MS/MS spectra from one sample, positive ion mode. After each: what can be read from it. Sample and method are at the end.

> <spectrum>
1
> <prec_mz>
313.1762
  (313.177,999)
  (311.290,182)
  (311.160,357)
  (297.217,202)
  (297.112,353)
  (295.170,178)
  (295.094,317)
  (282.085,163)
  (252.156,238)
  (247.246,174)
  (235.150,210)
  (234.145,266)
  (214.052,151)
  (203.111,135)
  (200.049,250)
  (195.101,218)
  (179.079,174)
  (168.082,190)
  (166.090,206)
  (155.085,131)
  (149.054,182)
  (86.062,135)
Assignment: Best ion formula, uncertain: C20H25O3+. A better scan would help confirm this. Much of the strong signal is not assigned to this ion. tR 2.8 min.

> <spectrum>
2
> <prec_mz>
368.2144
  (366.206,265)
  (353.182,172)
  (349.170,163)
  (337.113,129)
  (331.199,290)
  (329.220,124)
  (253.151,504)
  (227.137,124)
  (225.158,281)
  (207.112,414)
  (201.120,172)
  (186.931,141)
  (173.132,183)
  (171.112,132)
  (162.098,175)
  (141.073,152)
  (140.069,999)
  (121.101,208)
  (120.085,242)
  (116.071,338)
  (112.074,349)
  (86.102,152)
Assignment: Best ion formula, uncertain: C18H30N3O5+. A better scan would help confirm this. tR 2.9 min.

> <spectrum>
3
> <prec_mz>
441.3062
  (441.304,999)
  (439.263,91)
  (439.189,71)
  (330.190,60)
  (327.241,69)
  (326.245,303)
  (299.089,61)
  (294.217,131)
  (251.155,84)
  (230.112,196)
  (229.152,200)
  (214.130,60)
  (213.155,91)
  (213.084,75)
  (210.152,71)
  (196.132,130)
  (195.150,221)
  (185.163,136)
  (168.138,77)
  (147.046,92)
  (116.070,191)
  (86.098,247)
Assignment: Likely formula C22H40N4O5 ([M+H]+, ion C22H41N4O5+). A better scan would help confirm this. tR 2.7 min.

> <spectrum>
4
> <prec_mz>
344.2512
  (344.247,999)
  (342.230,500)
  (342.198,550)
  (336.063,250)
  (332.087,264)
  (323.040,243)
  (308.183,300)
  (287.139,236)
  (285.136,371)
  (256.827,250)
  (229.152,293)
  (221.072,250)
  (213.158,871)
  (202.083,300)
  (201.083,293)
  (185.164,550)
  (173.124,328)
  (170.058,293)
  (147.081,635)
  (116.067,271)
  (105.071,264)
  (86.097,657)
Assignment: By mass alone: 86.097 C5H12N+. Often a marker: 86.097 (leucine or isoleucine immonium); isomers are possible. No confident formula. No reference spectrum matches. tR 2.9 min.

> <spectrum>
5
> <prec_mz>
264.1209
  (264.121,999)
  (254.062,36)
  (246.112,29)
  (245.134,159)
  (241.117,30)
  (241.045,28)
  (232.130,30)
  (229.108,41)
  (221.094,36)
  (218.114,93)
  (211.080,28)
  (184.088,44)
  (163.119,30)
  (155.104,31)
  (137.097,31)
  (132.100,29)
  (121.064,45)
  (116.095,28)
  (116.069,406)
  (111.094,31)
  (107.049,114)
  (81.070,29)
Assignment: Losses from the precursor: CH2O2 to 218.114. Likely formula C14H17NO4 ([M+H]+, ion C14H18NO4+). A better scan would help confirm this. tR 2.7 min.

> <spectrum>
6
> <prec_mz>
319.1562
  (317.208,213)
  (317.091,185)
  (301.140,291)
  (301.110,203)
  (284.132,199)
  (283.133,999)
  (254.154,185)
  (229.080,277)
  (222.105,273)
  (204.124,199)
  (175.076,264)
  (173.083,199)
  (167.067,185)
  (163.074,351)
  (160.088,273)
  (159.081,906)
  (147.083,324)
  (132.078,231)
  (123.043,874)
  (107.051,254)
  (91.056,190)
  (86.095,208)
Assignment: Losses from the precursor: 2 H2O to 283.133. By mass alone: 86.095 C5H12N+. Often a marker: 86.095 (leucine or isoleucine immonium); isomers are possible. No confident formula. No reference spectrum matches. tR 2.9 min.

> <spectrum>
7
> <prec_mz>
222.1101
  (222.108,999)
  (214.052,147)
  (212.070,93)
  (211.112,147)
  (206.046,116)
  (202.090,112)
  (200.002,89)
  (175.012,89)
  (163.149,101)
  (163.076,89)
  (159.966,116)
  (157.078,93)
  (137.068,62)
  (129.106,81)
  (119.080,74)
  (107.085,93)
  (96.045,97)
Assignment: Composition C10H17NNaO3+; not identified further. This ion alone may not settle the call. tR 2.9 min.

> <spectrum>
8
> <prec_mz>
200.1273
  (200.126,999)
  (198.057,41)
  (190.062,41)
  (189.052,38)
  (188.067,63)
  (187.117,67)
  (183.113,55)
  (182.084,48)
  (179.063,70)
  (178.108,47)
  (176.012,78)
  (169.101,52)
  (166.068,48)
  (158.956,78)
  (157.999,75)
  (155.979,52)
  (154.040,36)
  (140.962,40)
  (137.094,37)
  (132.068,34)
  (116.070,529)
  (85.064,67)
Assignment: Peaks explained: 137.094 C9H13O+, 116.070 C5H10NO2+, 85.064 C5H9O+. Likely formula C10H17NO3 ([M+H]+, ion C10H18NO3+). tR 2.9 min.

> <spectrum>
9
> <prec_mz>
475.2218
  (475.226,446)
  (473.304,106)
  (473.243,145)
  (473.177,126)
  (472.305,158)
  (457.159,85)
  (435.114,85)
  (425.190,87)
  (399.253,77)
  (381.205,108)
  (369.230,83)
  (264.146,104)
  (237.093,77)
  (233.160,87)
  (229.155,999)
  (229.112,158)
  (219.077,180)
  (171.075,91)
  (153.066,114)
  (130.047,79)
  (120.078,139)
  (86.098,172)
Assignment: Likely formula C20H34N4O7S ([M+H]+, ion C20H35N4O7S+). A better scan would help confirm this. tR 2.8 min.
Possible structures for C20H34N4O7S [M+H]+ (probability): CCC(C)C(NC(=O)C1CCCN1C(=O)C(CCSC)NC(=O)C(N)CC(=O)O)C(=O)O (in silico) (8%); CSCCC(NC(=O)C(N)CC(=O)O)C(=O)N1CCCC1C(=O)NC(CC(C)C)C(=O)O (in silico) (3%); other (89%)

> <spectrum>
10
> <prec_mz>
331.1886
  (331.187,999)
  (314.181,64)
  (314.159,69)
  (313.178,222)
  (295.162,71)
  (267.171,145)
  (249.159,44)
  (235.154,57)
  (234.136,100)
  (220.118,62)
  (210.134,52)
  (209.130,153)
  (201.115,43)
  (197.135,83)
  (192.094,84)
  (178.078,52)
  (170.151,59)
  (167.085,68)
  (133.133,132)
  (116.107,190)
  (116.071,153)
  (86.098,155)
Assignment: Losses from the precursor: NH3 to 314.159, H2O to 313.178, CH2O2 + H2O to 267.171. By mass alone: 133.133 C6H17N2O+, 116.071 C5H10NO2+. No confident formula. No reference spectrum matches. tR 2.7 min.

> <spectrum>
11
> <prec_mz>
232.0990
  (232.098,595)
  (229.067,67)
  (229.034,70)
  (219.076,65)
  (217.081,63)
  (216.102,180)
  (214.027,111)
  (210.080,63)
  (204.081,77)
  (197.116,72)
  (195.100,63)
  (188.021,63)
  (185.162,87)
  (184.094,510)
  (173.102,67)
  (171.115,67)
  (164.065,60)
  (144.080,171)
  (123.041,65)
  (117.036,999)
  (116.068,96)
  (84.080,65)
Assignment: Losses from the precursor: CH4S to 184.094. Assigned ions: 144.080 C10H10N+, 117.036 C5H9OS+, 84.080 C5H10N+. Best ion formula, uncertain: C10H18NO3S+. tR 2.8 min.
Possible structures for C10H17NO3S [M+H]+ (probability): 1-(4-methylsulfanylbutanoyl)pyrrolidine-2-carboxylic acid, CSCCCC(=O)N1CCCC1C(=O)O (21%); S-methylcaptopril, CSCC(C)C(=O)N1CCCC1C(=O)O (5%); other (74%)

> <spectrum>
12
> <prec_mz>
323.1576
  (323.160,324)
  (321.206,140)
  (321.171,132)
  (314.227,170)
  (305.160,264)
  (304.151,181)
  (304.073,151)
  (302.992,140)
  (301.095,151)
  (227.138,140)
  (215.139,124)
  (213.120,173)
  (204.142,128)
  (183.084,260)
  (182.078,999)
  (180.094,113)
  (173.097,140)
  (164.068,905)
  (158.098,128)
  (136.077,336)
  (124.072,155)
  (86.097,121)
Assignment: Best ion formula, uncertain: C16H23N2O5+. A better scan would help confirm this. tR 2.7 min.

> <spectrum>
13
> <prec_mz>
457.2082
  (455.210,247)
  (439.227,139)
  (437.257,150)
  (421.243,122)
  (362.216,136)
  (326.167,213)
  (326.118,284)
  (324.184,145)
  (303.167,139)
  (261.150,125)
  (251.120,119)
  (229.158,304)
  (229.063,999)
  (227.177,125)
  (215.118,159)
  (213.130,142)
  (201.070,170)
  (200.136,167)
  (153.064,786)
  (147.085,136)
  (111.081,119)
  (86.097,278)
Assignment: By mass alone: 111.081 C7H11O+, 86.097 C5H12N+. Often a marker: 86.097 (leucine or isoleucine immonium); isomers are possible. No confident formula. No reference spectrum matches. tR 2.8 min.

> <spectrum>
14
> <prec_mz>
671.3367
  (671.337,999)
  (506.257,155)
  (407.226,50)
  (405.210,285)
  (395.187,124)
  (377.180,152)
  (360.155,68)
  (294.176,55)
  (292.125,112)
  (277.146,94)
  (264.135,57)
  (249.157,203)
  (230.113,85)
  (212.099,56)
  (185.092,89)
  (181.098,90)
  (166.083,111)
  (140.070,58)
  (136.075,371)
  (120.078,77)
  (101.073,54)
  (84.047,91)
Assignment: Tentative formulas, best first: C32H51N2O13+ (score 0.08, explains 92%). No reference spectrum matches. tR 2.8 min.

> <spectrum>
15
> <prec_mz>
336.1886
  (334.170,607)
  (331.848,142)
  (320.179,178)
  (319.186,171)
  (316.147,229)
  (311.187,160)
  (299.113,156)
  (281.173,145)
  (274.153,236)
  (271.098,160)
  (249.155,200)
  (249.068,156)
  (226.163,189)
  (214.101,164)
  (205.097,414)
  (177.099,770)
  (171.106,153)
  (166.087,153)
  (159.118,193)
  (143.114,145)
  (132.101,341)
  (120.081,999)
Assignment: Composition C17H26N3O4+; not identified further. A better scan would help confirm this. tR 2.9 min.

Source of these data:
Organism or sample type: Mus musculus
Instrument: maXis
Run details: antibiotics: none; material: feces; treatment: high-fat diet; time: 5 months; strain: C57Bl/6; extract: ethanol-water (9:1); health: FVB, NASH driven HCC; method: reverse phase C18, ESI positive, maXis Impact HD
Title: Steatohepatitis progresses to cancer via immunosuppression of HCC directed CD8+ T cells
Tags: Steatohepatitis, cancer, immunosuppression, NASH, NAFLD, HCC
